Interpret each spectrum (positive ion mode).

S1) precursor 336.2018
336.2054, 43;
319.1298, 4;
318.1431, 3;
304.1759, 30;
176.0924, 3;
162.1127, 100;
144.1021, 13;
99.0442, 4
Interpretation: C15H30NO7+; most likely C15H29NO7 as [M+H]+. No structure assigned. (p = 0.72). Elutes at 1.8 min.
Peak formulas, by exact mass: 336.2054 C15H30NO7+ precursor | 304.1759 C14H26NO6+ (loss of CH4O) | 162.1127 C7H16NO3+ (loss of C8H14O4) | 144.1021 C7H14NO2+ (loss of C8H16O5)

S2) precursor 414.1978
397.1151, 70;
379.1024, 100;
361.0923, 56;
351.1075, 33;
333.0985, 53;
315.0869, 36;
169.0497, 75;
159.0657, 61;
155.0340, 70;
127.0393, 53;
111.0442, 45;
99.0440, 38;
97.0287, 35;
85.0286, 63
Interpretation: Fragments with one fitting formula: 169.0497 C8H9O4+, 159.0657 C7H11O4+, 155.0340 C7H7O4+, 127.0393 C6H7O3+, 111.0442 C6H7O2+, 99.0440 C5H7O2+, 97.0287 C5H5O2+, 85.0286 C4H5O2+. Formula: undetermined. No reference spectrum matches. Elutes at 1.8 min.

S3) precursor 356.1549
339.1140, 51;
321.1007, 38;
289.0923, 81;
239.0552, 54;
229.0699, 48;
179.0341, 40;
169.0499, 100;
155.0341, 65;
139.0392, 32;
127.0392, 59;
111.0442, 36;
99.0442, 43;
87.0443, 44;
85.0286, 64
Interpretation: C13H26NO10+; most likely C13H22O10 as [M+NH4]+. No structure assigned. (p = 0.90). Elutes at 2.4 min.
Peak formulas, by exact mass: 289.0923 C12H17O8+ (loss of CH9NO2) | 239.0552 C11H11O6+ (loss of C2H15NO4) | 179.0341 C9H7O4+ (loss of C4H19NO6) | 169.0499 C8H9O4+ (loss of C5H17NO6) | 155.0341 C7H7O4+ | 139.0392 C7H7O3+ | 127.0392 C6H7O3+ | 111.0442 C6H7O2+ | 99.0442 C5H7O2+ | 87.0443 C4H7O2+ | 85.0286 C4H5O2+

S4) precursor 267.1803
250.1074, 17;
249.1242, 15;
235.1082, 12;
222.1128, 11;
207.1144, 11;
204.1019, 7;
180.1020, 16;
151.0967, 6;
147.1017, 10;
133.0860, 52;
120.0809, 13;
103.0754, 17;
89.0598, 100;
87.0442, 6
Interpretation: Fragments with one fitting formula: 151.0967 C6H15O4+, 147.1017 C7H15O3+, 133.0860 C6H13O3+, 120.0809 C8H10N+, 103.0754 C5H11O2+, 89.0598 C4H9O2+. Commonly read as 133.0860 (polyethylene glycol unit), 89.0598 (polyethylene glycol unit), though other structures fit. Ranked ion formulas (unconfirmed): C12H27O6+, score 0.24. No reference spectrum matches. Elutes at 3.5 min.

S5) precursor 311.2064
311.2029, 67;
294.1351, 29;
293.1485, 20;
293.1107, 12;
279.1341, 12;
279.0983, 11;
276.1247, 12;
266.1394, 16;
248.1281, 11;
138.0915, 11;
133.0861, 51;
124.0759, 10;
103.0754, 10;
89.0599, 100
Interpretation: Fragments with one fitting formula: 138.0915 C8H12NO+, 133.0861 C6H13O3+, 124.0759 C7H10NO+, 103.0754 C5H11O2+, 89.0599 C4H9O2+. Commonly read as 133.0861 (polyethylene glycol unit), 89.0599 (polyethylene glycol unit), though other structures fit. Formula: undetermined. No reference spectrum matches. Elutes at 3.8 min.

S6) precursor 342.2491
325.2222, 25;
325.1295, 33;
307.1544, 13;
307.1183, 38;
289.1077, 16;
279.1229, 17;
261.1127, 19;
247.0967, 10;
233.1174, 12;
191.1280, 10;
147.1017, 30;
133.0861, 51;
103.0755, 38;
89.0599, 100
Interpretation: C15H36NO7+; most likely C15H32O7 as [M+NH4]+. No structure assigned. This scan alone may not settle the call. (p = 0.91). Elutes at 4.4 min.
Peak formulas, by exact mass: 325.2222 C15H33O7+ (loss of NH3) | 147.1017 C7H15O3+ (loss of C8H21NO4) | 133.0861 C6H13O3+ | 103.0755 C5H11O2+ | 89.0599 C4H9O2+

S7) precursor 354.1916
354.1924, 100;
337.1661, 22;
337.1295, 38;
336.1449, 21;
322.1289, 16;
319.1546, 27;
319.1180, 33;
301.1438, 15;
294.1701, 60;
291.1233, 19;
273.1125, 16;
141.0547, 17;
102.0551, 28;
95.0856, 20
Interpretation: Best ion formula, uncertain: C18H28NO6+. (p = 0.76). Elutes at 4.5 min.
Peak formulas, by exact mass: 354.1924 C18H28NO6+ precursor | 319.1546 C18H23O5+ (loss of H2O + NH3) | 301.1438 C18H21O4+ (loss of 2 H2O + NH3) | 294.1701 C16H24NO4+ (loss of C2H4O2) | 291.1233 C16H19O5+ (loss of C2H9NO) | 273.1125 C16H17O4+ (loss of C2H11NO2) | 141.0547 C7H9O3+ | 102.0551 C4H8NO2+ | 95.0856 C7H11+

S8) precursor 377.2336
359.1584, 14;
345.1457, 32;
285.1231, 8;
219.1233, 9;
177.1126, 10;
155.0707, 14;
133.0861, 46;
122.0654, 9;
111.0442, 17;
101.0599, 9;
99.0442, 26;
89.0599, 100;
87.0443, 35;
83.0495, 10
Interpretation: Best ion formula, uncertain: C22H33O5+. (p = 0.74). Elutes at 4.7 min.
Peak formulas, by exact mass: 219.1233 C10H19O5+ (loss of C12H14) | 155.0707 C8H11O3+ | 111.0442 C6H7O2+ | 101.0599 C5H9O2+ | 99.0442 C5H7O2+ | 87.0443 C4H7O2+ | 83.0495 C5H7O+

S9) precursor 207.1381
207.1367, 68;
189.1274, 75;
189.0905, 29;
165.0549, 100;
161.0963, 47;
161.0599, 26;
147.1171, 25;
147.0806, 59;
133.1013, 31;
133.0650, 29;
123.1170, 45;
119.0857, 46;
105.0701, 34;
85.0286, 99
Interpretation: Ion formula C13H19O2+; adduct and structure open. (p = 0.99). Elutes at 5.1 min.
Peak formulas, by exact mass: 207.1367 C13H19O2+ precursor | 189.1274 C13H17O+ (loss of H2O) | 161.0963 C11H13O+ (loss of C2H6O) | 147.1171 C11H15+ (loss of C2H4O2) | 147.0806 C10H11O+ (loss of C3H8O) | 133.1013 C10H13+ (loss of C3H6O2) | 133.0650 C9H9O+ (loss of C4H10O) | 123.1170 C9H15+ (loss of C4H4O2) | 119.0857 C9H11+ (loss of C4H8O2) | 105.0701 C8H9+ (loss of C5H10O2) | 85.0286 C4H5O2+ (loss of C9H14)
Possible structures for C13H18O2 [M+H]+ (probability): CC1=C(C(=O)C=CCO)C(C)(C)CC=C1 (0.16) | CC(=O)C=C(O)C1=C(C)C=CCC1(C)C (0.09) | other (0.75)

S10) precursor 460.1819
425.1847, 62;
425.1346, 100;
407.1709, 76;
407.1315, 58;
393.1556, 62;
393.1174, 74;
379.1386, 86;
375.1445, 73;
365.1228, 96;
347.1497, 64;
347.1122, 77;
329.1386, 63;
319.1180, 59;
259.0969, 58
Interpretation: C20H30NO11+; most likely C20H26O11 as [M+NH4]+. No structure assigned. (p = 0.94). Elutes at 5.3 min.
Peak formulas, by exact mass: 393.1174 C19H21O9+ (loss of CH9NO2) | 379.1386 C19H23O8+ (loss of CH7NO3) | 365.1228 C18H21O8+ (loss of C2H9NO3) | 347.1497 C19H23O6+ (loss of CH7NO5) | 347.1122 C18H19O7+ (loss of C2H11NO4) | 329.1386 C19H21O5+ (loss of CH9NO6) | 319.1180 C17H19O6+ (loss of C3H11NO5)

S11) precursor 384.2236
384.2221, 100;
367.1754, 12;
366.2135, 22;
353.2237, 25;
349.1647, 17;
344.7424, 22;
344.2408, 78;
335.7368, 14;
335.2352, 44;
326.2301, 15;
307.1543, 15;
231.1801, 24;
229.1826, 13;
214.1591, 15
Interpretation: Neutral losses: H2O to 366.2135. Formula: undetermined. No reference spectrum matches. Elutes at 6.9 min.

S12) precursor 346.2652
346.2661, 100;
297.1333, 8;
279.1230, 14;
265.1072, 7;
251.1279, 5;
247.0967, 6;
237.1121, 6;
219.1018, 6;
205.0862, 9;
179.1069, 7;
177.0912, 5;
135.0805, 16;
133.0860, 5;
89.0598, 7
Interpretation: Fragments with one fitting formula: 135.0805 C9H11O+, 133.0860 C6H13O3+, 89.0598 C4H9O2+. Commonly read as 133.0860 (polyethylene glycol unit), 89.0598 (polyethylene glycol unit), though other structures fit. Formula: undetermined. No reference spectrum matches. Elutes at 7.1 min.

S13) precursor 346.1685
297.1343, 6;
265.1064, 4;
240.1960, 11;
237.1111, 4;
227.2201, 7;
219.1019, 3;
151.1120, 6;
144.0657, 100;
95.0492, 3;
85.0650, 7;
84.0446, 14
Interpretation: Ranked ion formulas (unconfirmed): C16H28NO5S+, score 0.54. The first would be C16H27NO5S as [M+H]+. If C16H28NO5S+: peaks explained: 240.1960 C14H26NO2+, 151.1120 C10H15O+, 144.0657 C6H10NO3+, 85.0650 C5H9O+, 84.0446 C4H6NO+. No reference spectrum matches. Elutes at 8.1 min.

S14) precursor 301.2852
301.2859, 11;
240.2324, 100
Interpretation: Likely lauramidopropyl dimethylamine oxide, CCCCCCCCCCCC(=O)NCCC[N+](C)(C)[O-] or a close isomer (C17H36N2O2, [M+H]+). Likely class: Fatty Acyls. (p = 0.77). Elutes at 8.3 min.
Peak formulas, by exact mass: 301.2859 C17H37N2O2+ precursor | 240.2324 C15H30NO+ (loss of C2H7NO)
Possible structures for C17H36N2O2 [M+H]+ (probability): lauramidopropyl dimethylamine oxide, CCCCCCCCCCCC(=O)NCCC[N+](C)(C)[O-] (0.77) | other (0.23)

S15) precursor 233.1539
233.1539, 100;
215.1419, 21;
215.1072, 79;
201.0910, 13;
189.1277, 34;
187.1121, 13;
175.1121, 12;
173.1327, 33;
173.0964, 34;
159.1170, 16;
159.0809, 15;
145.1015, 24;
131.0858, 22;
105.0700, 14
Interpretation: Ion formula C15H21O2+; adduct and structure open. (p = 1.00). Elutes at 8.6 min.
Peak formulas, by exact mass: 233.1539 C15H21O2+ precursor | 189.1277 C13H17O+ (loss of C2H4O) | 187.1121 C13H15O+ (loss of C2H6O) | 175.1121 C12H15O+ (loss of C3H6O) | 173.1327 C13H17+ (loss of C2H4O2) | 173.0964 C12H13O+ (loss of C3H8O) | 159.1170 C12H15+ (loss of C3H6O2) | 159.0809 C11H11O+ (loss of C4H10O) | 145.1015 C11H13+ (loss of C4H8O2) | 131.0858 C10H11+ (loss of C5H10O2) | 105.0700 C8H9+ (loss of C7H12O2)

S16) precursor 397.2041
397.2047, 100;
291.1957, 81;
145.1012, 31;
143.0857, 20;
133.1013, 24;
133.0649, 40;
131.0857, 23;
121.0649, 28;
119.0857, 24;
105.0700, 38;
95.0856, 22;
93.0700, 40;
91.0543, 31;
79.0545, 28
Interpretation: Ranked ion formulas (unconfirmed): C21H33O5S+, score 0.72. If C21H33O5S+: peaks explained: 291.1957 C18H27O3+, 145.1012 C11H13+, 143.0857 C11H11+, 133.1013 C10H13+, 133.0649 C9H9O+, 131.0857 C10H11+, 121.0649 C8H9O+, 119.0857 C9H11+, 105.0700 C8H9+, 95.0856 C7H11+, 93.0700 C7H9+, 91.0543 C7H7+, 79.0545 C6H7+. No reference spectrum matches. Elutes at 8.8 min.

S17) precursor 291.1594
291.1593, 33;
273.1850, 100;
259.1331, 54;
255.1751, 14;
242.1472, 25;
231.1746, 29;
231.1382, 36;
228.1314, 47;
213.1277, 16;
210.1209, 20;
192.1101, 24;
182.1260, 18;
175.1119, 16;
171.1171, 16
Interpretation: Ion formula C17H23O4+; adduct and structure open. (p = 0.99). Elutes at 9.0 min.
Peak formulas, by exact mass: 291.1593 C17H23O4+ precursor | 259.1331 C16H19O3+ (loss of CH4O) | 231.1382 C15H19O2+ (loss of C2H4O2) | 213.1277 C15H17O+ (loss of C2H6O3) | 175.1119 C12H15O+ (loss of C5H8O3) | 171.1171 C13H15+ (loss of C4H8O4)

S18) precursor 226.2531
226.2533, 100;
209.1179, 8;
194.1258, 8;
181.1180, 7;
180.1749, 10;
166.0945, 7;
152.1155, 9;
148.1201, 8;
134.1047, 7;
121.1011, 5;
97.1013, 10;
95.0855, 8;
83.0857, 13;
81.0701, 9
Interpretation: Best ion formula, uncertain: C15H32N+. Elutes at 9.2 min.

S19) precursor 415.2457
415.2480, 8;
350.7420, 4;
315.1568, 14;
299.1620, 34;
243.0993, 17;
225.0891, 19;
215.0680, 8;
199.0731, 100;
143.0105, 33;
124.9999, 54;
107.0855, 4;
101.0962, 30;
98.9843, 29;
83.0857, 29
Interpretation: Likely bis(2-butoxyethyl) 2-(3-hydroxybutoxy)ethyl phosphate, CCCCOCCOP(=O)(OCCOCCCC)OCCOCCC(C)O or a close isomer (C18H39O8P, [M+H]+). (p = 0.80). Elutes at 9.3 min.
Peak formulas, by exact mass: 415.2480 C18H40O8P+ precursor | 315.1568 C12H28O7P+ (loss of C6H12O) | 299.1620 C12H28O6P+ (loss of C6H12O2) | 243.0993 C8H20O6P+ (loss of C10H20O2) | 225.0891 C8H18O5P+ (loss of C10H22O3) | 215.0680 C6H16O6P+ | 199.0731 C6H16O5P+ | 143.0105 C2H8O5P+ | 124.9999 C2H6O4P+ | 107.0855 C8H11+ | 101.0962 C6H13O+ | 98.9843 H4O4P+ | 83.0857 C6H11+

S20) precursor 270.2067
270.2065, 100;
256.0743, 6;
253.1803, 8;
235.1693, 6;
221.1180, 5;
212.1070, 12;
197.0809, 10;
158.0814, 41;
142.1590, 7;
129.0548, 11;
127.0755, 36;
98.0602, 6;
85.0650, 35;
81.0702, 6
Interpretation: Best ion formula, uncertain: C15H28NO3+. (p = 0.84). Elutes at 9.4 min.
Peak formulas, by exact mass: 270.2065 C15H28NO3+ precursor | 253.1803 C15H25O3+ (loss of NH3) | 235.1693 C15H23O2+ (loss of H2O + NH3) | 158.0814 C7H12NO3+ (loss of C8H16) | 142.1590 C9H20N+ (loss of C6H8O3) | 129.0548 C6H9O3+ (loss of C9H19N) | 127.0755 C7H11O2+ (loss of C8H17NO) | 98.0602 C5H8NO+ (loss of C10H20O2) | 85.0650 C5H9O+ (loss of C10H19NO2) | 81.0702 C6H9+ (loss of C9H19NO3)

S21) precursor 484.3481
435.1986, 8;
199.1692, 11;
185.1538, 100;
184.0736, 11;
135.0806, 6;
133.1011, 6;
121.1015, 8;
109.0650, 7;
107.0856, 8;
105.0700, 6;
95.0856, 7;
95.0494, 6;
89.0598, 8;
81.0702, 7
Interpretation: Best ion formula, uncertain: C23H50NO9+. This spectrum alone may not be enough to confirm it. (p = 0.61). Elutes at 9.6 min.
Peak formulas, by exact mass: 199.1692 C12H23O2+ | 185.1538 C11H21O2+ | 184.0736 C9H12O4+• | 135.0806 C9H11O+ | 133.1011 C10H13+ | 121.1015 C9H13+ | 109.0650 C7H9O+ | 107.0856 C8H11+ | 105.0700 C8H9+ | 95.0856 C7H11+ | 95.0494 C6H7O+ | 89.0598 C4H9O2+ | 81.0702 C6H9+

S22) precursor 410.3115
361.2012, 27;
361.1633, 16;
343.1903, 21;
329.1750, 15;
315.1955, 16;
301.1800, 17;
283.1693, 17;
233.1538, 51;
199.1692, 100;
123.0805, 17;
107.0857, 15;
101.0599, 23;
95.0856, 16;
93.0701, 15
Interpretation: Fragments with one fitting formula: 123.0805 C8H11O+, 107.0857 C8H11+, 101.0599 C5H9O2+, 95.0856 C7H11+, 93.0701 C7H9+. Ranked ion formulas (unconfirmed): C20H44NO7+, score 0.14. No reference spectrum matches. Elutes at 10.0 min.

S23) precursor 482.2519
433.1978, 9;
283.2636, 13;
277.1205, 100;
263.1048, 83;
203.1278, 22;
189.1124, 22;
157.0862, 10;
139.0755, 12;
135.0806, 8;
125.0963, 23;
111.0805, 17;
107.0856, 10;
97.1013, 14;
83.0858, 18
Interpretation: Best ion formula, uncertain: C22H41ClNO8+. (p = 0.53). Elutes at 10.4 min.
Peak formulas, by exact mass: 283.2636 C18H35O2+ (loss of C4H6ClNO6) | 277.1205 C13H22ClO4+ | 263.1048 C12H20ClO4+ | 203.1278 C10H19O4+ | 189.1124 C9H17O4+ | 157.0862 C8H13O3+ | 139.0755 C8H11O2+ | 135.0806 C9H11O+ | 125.0963 C8H13O+ | 111.0805 C7H11O+ | 107.0856 C8H11+ | 97.1013 C7H13+ | 83.0858 C6H11+

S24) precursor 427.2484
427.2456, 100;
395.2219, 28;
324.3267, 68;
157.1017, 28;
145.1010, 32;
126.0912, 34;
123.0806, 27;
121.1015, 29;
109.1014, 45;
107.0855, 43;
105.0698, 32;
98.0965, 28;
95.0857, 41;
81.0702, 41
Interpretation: Neutral losses: CH4O to 395.2219. Fragments with one fitting formula: 157.1017 C12H13+, 145.1010 C11H13+, 126.0912 C7H12NO+, 123.0806 C8H11O+, 121.1015 C9H13+, 109.1014 C8H13+, 107.0855 C8H11+, 105.0698 C8H9+, 98.0965 C6H12N+, 95.0857 C7H11+, 81.0702 C6H9+. Formula: undetermined. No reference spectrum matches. Elutes at 10.5 min.

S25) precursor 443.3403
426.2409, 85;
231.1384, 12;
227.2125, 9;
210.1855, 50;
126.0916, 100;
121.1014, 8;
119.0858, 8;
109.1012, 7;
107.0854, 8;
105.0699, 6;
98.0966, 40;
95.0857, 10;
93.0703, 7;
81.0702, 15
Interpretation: Fragments with one fitting formula: 126.0916 C7H12NO+, 121.1014 C9H13+, 119.0858 C9H11+, 109.1012 C8H13+, 107.0854 C8H11+, 105.0699 C8H9+, 98.0966 C6H12N+, 95.0857 C7H11+, 93.0703 C7H9+, 81.0702 C6H9+. Formula: undetermined. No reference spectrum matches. Elutes at 10.6 min.

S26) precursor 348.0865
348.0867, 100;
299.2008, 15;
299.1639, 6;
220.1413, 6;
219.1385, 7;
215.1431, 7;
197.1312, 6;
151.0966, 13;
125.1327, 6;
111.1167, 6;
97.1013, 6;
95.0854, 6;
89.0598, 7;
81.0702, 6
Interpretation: Fragments with one fitting formula: 151.0966 C6H15O4+, 125.1327 C9H17+, 111.1167 C8H15+, 97.1013 C7H13+, 95.0854 C7H11+, 89.0598 C4H9O2+, 81.0702 C6H9+. Commonly read as 89.0598 (polyethylene glycol unit), though other structures fit. Formula: undetermined. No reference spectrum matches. Elutes at 10.6 min.

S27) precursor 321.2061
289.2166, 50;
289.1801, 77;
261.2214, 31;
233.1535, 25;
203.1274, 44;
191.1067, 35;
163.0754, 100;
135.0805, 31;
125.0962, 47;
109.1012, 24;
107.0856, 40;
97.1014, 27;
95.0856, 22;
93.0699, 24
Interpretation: C19H29O4+; most likely C19H28O4 as [M+H]+. No structure assigned. (p = 0.71). Elutes at 10.7 min.
Peak formulas, by exact mass: 289.1801 C18H25O3+ (loss of CH4O) | 233.1535 C15H21O2+ (loss of C4H8O2) | 203.1274 C10H19O4+ (loss of C9H10) | 191.1067 C12H15O2+ (loss of C7H14O2) | 163.0754 C10H11O2+ (loss of C9H18O2) | 135.0805 C9H11O+ (loss of C10H18O3) | 125.0962 C8H13O+ (loss of C11H16O3) | 109.1012 C8H13+ | 107.0856 C8H11+ | 97.1014 C7H13+ | 95.0856 C7H11+ | 93.0699 C7H9+

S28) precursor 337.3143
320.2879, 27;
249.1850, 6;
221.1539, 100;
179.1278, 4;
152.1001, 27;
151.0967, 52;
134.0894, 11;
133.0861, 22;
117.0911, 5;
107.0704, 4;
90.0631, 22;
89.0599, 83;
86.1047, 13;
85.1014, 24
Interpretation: Neutral losses: NH3 to 320.2879. Fragments with one fitting formula: 133.0861 C6H13O3+, 89.0599 C4H9O2+, 85.1014 C6H13+. Commonly read as 133.0861 (polyethylene glycol unit), 89.0599 (polyethylene glycol unit), though other structures fit. Formula: undetermined. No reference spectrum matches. Elutes at 10.8 min.

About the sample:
Source given for the study: Ocean Environmental Samples
MS platform: Q Exactive
Method: Q Exactive LC-MS
Data set: 220420 PlumesBlooms EnvMetabOrbi
Tags: Ocean
MassIVE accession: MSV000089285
